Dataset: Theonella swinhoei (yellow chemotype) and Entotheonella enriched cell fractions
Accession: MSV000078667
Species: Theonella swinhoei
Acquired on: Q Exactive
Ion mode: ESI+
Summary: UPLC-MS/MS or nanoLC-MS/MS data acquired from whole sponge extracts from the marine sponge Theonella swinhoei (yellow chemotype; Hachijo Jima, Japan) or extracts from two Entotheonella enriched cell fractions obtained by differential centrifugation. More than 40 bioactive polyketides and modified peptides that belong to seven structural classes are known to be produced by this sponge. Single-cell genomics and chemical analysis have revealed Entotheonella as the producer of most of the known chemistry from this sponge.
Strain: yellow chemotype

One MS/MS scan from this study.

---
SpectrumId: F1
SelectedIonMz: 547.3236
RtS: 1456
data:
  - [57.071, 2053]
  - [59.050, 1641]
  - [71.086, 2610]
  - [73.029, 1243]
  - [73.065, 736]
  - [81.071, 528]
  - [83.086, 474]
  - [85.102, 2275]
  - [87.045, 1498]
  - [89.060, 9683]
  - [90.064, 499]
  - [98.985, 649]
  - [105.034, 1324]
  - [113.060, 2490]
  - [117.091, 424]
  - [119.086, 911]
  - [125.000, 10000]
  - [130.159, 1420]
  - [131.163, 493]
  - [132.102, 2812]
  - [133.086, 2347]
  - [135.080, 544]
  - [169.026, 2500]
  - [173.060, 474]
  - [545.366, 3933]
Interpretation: C26H52KO9+; most likely C26H52O9 as [M+K]+. No structure assigned. This ion alone may not settle the call.
Fragment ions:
169.026 = C6H10KO3+
135.080 = C9H11O+
125.000 = C4H6KO2+
119.086 = C9H11+
117.091 = C6H13O2+
113.060 = C6H9O2+
105.034 = C7H5O+
98.985 = C2H4KO2+
89.060 = C4H9O2+
87.045 = C4H7O2+
85.102 = C6H13+
83.086 = C6H11+
81.071 = C6H9+
73.065 = C4H9O+
73.029 = C3H5O2+
71.086 = C5H11+
59.050 = C3H7O+
57.071 = C4H9+
